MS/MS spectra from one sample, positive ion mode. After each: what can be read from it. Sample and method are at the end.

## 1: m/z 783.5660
strong (>30%): 184.0725 [C5H15NO4P+]
medium (5-30%): 271.0890 185.0758 781.5358
weak (<5%): 781.5990 765.5159 780.8307 781.8610 179.1791 [C13H23+] 502.3324 639.5741 689.6461 45.9926 353.3472 124.9985 624.5734 723.5131 164.0046 591.3696 237.1217 399.2236 483.5192
Assignment: Best ion formula, uncertain: C43H80N2O8P+. (p = 0.57). tR 643 s.

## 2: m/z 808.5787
strong (>30%): 184.0726
medium (5-30%): 808.5838 [C44H84NNaO8P+ (precursor)] 749.5096 [C41H75NaO8P+ loss of C3H9N] 625.5229 806.8555 604.5402 626.5808 254.2112 [C15H28NO2+] 363.2535 [C22H35O4+] 329.1658 161.1301 232.1278 295.2592 [C17H36NaO2+] 483.3828 482.5202 791.5541 [C44H81NaO8P+ loss of NH3] 111.1184 146.9810 [C2H5NaO4P+] 579.5320 460.3308 806.4835 573.4324
Assignment: Best ion formula, uncertain: C44H84NNaO8P+. Another ion of the same compound would help confirm this. (p = 0.53). tR 667 s.

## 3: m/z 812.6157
strong (>30%): 184.0725 [C5H15NO4P+]
medium (5-30%): 185.0778 812.6207 [C46H87NO8P+ (precursor)] 146.9799
weak (<5%): 675.6208 810.5880 124.9970 125.0384 626.5993 630.6110 750.5109 636.6124
Assignment: Likely formula C46H86NO8P ([M+H]+, ion C46H87NO8P+). Class: Glycerophospholipids. (p = 0.98). tR 672 s.

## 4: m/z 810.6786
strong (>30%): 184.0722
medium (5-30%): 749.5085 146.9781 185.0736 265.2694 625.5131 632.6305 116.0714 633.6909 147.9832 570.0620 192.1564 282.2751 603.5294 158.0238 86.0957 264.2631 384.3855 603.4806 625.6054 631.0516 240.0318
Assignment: Small ions: 116.0714 C5H10NO2+, 86.0957 C5H12N+. tR 690 s.

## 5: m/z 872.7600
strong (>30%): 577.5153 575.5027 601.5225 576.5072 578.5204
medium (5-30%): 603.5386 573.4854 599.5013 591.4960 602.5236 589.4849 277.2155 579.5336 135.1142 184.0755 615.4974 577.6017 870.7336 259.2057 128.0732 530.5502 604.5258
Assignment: Unassigned. tR 730 s.

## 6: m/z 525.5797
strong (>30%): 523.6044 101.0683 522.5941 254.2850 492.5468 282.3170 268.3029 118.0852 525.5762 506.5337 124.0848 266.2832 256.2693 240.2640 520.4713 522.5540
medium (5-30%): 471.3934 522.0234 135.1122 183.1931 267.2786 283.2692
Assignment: Small ions: 135.1122 C5H15N2O2+, 118.0852 C5H12NO2+. tR 776 s.

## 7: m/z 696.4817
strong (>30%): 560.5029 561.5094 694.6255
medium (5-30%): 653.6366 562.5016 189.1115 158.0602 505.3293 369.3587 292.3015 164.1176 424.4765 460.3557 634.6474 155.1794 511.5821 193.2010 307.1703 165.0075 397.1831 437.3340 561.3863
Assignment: Small ions: 164.1176 C9H14N3+, 155.1794 C11H23+. tR 781 s.

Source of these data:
Source given for the study: Pseudomonas aeruginosa group
Instrument: maXis
Study design: Sputum samples from people with cystic fibrosis, healthy controls and a control group were grown in artificial media mimicking the CF lung at different pH values. The design tests how medium pH affects the metabolome of the resulting cultures. Raw sputum samples are also included.
Sample metadata: setting: pH 5.5; material: sputum culture in artificial CF medium
Study: WinCF pH Experiments
